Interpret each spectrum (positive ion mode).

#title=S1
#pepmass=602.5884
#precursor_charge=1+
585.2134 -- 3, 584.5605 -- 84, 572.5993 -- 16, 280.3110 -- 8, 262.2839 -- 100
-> Composition C40H76NO2+; not identified further. This scan alone may not settle the call. Some main peaks are unassigned, so the spectrum may be mixed. Elutes at 1434 s.

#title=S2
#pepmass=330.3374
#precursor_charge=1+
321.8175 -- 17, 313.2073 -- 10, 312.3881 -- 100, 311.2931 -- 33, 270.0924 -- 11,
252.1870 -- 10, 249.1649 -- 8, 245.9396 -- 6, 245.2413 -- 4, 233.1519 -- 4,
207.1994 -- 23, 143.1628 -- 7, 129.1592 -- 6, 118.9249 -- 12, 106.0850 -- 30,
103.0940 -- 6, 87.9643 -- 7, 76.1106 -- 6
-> Best ion formula, uncertain: C20H44NO2+. Some main peaks are unassigned, so the spectrum may be mixed. Elutes at 1433 s.

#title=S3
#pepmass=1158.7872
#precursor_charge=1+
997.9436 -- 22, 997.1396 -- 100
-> Best ion formula, uncertain: C60H113NNaO18+. This ion alone may not settle the call. Some main peaks are unassigned, so the spectrum may be mixed. Elutes at 1434 s.

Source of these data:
Organism or sample type: Homo sapiens
MS platform: LTQ Orbitrap Velos
Sample: time: 48 h; material: cells; treatment: viral protein NSP5 C145A mutant plasmid; strain: HEK293T
Title: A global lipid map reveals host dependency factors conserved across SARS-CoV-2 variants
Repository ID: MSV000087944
